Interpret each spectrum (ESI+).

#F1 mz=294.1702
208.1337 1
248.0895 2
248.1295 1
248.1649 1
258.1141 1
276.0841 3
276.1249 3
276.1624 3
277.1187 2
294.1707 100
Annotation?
Tentative composition C16H24NO4+. Retention 137 s.

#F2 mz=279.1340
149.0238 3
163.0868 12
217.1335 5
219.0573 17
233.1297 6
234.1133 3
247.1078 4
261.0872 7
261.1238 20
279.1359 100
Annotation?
Precursor loses H2O to 261.1238, CH4O to 247.1078, CH3NO to 234.1133, CH2O2 to 233.1297. Retention 161 s.

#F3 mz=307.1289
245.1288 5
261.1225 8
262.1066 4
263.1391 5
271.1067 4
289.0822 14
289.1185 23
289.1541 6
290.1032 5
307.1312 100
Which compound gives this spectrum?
Precursor loses NH3 to 290.1032, H2O to 289.1185, CO2 to 263.1391, CH2O2 to 261.1225. Retention 149 s.

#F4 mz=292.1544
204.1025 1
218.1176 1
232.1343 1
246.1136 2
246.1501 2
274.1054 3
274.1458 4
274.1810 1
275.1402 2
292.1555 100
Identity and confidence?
Likely formula C16H21NO4 ([M+H]+, ion C16H22NO4+). Retention 152 s.
Peaks: 204.1025 C12H14NO2+ loss of C4H8O2; 218.1176 C13H16NO2+ loss of C3H6O2; 232.1343 C14H18NO2+ loss of C2H4O2; 246.1136 C14H16NO3+ loss of C2H6O; 246.1501 C15H20NO2+ loss of CH2O2; 292.1555 C16H22NO4+ (precursor)

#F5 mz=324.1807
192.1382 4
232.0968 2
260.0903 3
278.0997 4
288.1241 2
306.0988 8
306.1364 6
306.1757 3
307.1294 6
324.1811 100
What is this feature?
Tentative composition C17H26NO5+. This scan alone may not settle the call. Retention 147 s.

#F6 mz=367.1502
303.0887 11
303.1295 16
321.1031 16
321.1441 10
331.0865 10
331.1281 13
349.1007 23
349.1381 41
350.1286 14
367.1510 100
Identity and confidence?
Tentative composition C17H23N2O7+. This scan alone may not settle the call. Retention 143 s.

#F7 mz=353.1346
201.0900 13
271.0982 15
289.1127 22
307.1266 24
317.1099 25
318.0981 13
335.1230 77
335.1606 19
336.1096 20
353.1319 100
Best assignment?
Precursor loses H2O + NH3 to 318.0981. Retention 158 s.

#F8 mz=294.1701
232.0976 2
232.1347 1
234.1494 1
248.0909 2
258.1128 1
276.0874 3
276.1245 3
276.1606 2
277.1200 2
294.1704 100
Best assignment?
Tentative composition C16H24NO4+. Retention 143 s.
Peaks: 232.0976 C13H14NO3+ loss of C3H10O; 234.1494 C14H20NO2+ loss of C2H4O2; 276.1606 C16H22NO3+ loss of H2O; 294.1704 C16H24NO4+ (precursor)

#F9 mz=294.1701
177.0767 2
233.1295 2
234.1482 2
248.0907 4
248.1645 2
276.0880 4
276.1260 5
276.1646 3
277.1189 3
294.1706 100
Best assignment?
Tentative composition C16H24NO4+. Retention 157 s.

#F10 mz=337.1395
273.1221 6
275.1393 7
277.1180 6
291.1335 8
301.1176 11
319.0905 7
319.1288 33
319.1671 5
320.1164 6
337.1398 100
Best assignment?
Likely formula C16H20N2O6 ([M+H]+, ion C16H21N2O6+). Retention 138 s.
Peaks: 275.1393 C15H19N2O3+ loss of CH2O3; 277.1180 C14H17N2O4+ loss of C2H4O2; 291.1335 C15H19N2O4+ loss of CH2O2; 319.1288 C16H19N2O5+ loss of H2O; 337.1398 C16H21N2O6+ (precursor)

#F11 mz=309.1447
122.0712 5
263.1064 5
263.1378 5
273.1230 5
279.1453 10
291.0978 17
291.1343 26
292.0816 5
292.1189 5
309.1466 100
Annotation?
Ion formula C15H21N2O5+; adduct and structure open. Retention 141 s.

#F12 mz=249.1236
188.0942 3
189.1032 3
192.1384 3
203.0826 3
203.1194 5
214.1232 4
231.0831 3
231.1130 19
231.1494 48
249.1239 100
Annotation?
Ion formula C13H17N2O3+; adduct and structure open. Retention 154 s.

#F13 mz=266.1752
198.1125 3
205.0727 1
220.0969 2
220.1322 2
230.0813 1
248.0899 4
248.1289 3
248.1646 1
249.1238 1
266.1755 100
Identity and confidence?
Ion formula C15H24NO3+; adduct and structure open. This scan alone may not settle the call. Retention 142 s.

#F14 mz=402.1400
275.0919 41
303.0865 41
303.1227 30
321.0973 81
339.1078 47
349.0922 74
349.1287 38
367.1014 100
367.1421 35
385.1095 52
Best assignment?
Likely formula C17H20O10 ([M+NH4]+, ion C17H24NO10+). Retention 153 s.
Peaks: 275.0919 C15H15O5+; 303.0865 C16H15O6+ loss of CH9NO4; 321.0973 C16H17O7+ loss of CH7NO3; 339.1078 C16H19O8+ loss of CH5NO2; 349.0922 C17H17O8+ loss of 2 H2O + NH3

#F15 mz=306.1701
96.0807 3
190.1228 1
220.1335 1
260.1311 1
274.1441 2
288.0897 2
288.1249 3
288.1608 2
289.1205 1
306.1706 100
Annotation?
Tentative composition C17H24NO4+. Retention 136 s.

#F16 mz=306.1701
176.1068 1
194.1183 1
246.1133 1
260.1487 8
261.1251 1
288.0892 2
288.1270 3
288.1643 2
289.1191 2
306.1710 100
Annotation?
Ion formula C17H24NO4+; adduct and structure open. This scan alone may not settle the call. Retention 155 s.

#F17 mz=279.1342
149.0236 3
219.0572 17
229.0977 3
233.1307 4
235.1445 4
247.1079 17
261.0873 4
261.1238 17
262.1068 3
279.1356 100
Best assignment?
Ion formula C14H19N2O4+; adduct and structure open. This scan alone may not settle the call. Retention 155 s.
Peaks: 149.0236 C8H5O3+; 229.0977 C13H13N2O2+ loss of CH6O2; 235.1445 C13H19N2O2+ loss of CO2; 247.1079 C13H15N2O3+ loss of CH4O; 261.1238 C14H17N2O3+ loss of H2O; 262.1068 C14H16NO4+ loss of NH3; 279.1356 C14H19N2O4+ (precursor)

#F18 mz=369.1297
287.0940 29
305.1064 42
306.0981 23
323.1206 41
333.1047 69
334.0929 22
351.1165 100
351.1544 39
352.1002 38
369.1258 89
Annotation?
Ion formula C16H21N2O8+; adduct and structure open. This scan alone may not settle the call. Retention 142 s.

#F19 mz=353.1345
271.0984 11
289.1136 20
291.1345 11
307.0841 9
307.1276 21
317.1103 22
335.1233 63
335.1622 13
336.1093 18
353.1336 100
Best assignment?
Tentative composition C16H21N2O7+. Retention 143 s.

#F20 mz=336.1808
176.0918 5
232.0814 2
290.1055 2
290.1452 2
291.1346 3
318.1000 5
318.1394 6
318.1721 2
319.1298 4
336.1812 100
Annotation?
Tentative composition C18H26NO5+. This scan alone may not settle the call. Retention 138 s.

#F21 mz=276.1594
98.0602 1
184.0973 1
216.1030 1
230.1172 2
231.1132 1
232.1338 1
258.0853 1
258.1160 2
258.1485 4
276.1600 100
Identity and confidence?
Likely formula C16H21NO3 ([M+H]+, ion C16H22NO3+). Retention 157 s.
Peaks: 98.0602 C5H8NO+; 184.0973 C9H14NO3+ loss of C7H8; 216.1030 C13H14NO2+ loss of C3H8O; 230.1172 C14H16NO2+ loss of C2H6O; 232.1338 C14H18NO2+ loss of C2H4O; 258.1485 C16H20NO2+ loss of H2O; 276.1600 C16H22NO3+ (precursor)

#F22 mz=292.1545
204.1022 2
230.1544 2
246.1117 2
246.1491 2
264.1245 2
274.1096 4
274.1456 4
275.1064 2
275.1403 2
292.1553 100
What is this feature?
Likely formula C16H21NO4 ([M+H]+, ion C16H22NO4+). Retention 159 s.

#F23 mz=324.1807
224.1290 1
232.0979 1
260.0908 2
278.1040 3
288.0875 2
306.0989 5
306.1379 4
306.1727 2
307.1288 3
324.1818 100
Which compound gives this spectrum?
Tentative composition C17H26NO5+. This scan alone may not settle the call. Retention 141 s.

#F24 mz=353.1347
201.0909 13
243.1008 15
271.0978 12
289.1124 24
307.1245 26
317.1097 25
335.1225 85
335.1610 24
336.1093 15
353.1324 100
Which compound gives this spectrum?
Precursor loses NH3 to 336.1093. Retention 165 s.

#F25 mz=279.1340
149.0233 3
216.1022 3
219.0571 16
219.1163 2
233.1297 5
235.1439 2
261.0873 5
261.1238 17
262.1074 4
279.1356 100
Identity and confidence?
Ion formula C14H19N2O4+; adduct and structure open. This scan alone may not settle the call. Retention 148 s.
Peaks: 149.0233 C8H5O3+; 216.1022 C13H14NO2+ loss of CH5NO2; 233.1297 C13H17N2O2+ loss of CH2O2; 235.1439 C13H19N2O2+ loss of CO2; 261.1238 C14H17N2O3+ loss of H2O; 262.1074 C14H16NO4+ loss of NH3; 279.1356 C14H19N2O4+ (precursor)

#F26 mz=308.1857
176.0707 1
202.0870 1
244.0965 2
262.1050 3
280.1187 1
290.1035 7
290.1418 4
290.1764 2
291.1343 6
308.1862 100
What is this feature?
Tentative composition C17H26NO4+. This scan alone may not settle the call. Retention 161 s.

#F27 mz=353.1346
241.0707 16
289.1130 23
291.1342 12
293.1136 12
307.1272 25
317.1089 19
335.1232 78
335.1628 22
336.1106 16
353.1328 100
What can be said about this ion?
Tentative composition C16H21N2O7+. Retention 151 s.
Peaks: 241.0707 C11H13O6+; 291.1342 C15H19N2O4+ loss of CH2O3; 293.1136 C14H17N2O5+ loss of C2H4O2; 335.1232 C16H19N2O6+ loss of H2O; 353.1328 C16H21N2O7+ (precursor)

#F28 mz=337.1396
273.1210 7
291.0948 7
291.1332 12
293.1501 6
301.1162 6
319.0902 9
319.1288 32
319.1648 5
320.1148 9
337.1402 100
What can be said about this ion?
Tentative composition C16H21N2O6+. Retention 152 s.
Peaks: 273.1210 C12H19NO6+•; 293.1501 C15H21N2O4+ loss of CO2; 319.1288 C16H19N2O5+ loss of H2O; 337.1402 C16H21N2O6+ (precursor)

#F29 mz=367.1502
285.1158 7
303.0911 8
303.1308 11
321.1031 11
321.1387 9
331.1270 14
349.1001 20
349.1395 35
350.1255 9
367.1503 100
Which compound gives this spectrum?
Ion formula C17H23N2O7+; adduct and structure open. This scan alone may not settle the call. Retention 153 s.
Peaks: 303.1308 C13H21NO7+•; 349.1395 C17H21N2O6+ loss of H2O; 367.1503 C17H23N2O7+ (precursor)

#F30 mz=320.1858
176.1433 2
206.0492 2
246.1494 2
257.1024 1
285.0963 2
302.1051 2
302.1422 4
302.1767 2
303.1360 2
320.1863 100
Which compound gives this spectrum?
Ion formula C18H26NO4+; adduct and structure open. This scan alone may not settle the call. Retention 163 s.

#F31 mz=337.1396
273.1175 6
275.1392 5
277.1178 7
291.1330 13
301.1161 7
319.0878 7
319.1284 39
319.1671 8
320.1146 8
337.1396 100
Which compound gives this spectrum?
Tentative composition C16H21N2O6+. Retention 164 s.
Peaks: 275.1392 C15H19N2O3+ loss of CH2O3; 277.1178 C14H17N2O4+ loss of C2H4O2; 319.1284 C16H19N2O5+ loss of H2O; 337.1396 C16H21N2O6+ (precursor)

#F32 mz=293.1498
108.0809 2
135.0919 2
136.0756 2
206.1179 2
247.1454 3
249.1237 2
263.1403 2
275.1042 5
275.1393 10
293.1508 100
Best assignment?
Tentative composition C15H21N2O4+. Retention 141 s.
Peaks: 108.0809 C7H10N+; 135.0919 C8H11N2+; 136.0756 C8H10NO+; 206.1179 C12H16NO2+ loss of C3H5NO2; 249.1237 C13H17N2O3+ loss of C2H4O; 275.1393 C15H19N2O3+ loss of H2O; 293.1508 C15H21N2O4+ (precursor)

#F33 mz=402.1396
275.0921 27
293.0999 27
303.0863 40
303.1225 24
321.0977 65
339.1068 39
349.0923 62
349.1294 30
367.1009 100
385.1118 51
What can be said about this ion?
Likely formula C17H20O10 ([M+NH4]+, ion C17H24NO10+). Retention 146 s.
Peaks: 275.0921 C15H15O5+; 303.0863 C16H15O6+ loss of CH9NO4; 321.0977 C16H17O7+ loss of CH7NO3; 339.1068 C16H19O8+ loss of CH5NO2; 349.0923 C17H17O8+ loss of 2 H2O + NH3

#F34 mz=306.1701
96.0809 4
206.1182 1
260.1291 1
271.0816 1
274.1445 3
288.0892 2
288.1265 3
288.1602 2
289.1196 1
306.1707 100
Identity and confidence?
Likely formula C17H23NO4 ([M+H]+, ion C17H24NO4+). Retention 142 s.
Peaks: 96.0809 C6H10N+; 206.1182 C12H16NO2+; 260.1291 C15H18NO3+ loss of C2H6O; 274.1445 C16H20NO3+ loss of CH4O; 288.1602 C17H22NO3+ loss of H2O; 306.1707 C17H24NO4+ (precursor)

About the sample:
Source given for the study: environmental samples
MS platform: Q Exactive
Method: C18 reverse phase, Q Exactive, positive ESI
Extract: solid phase extraction (PPL), methanol
Material: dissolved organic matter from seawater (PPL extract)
Title: Lab ETNP 2017 and 2018
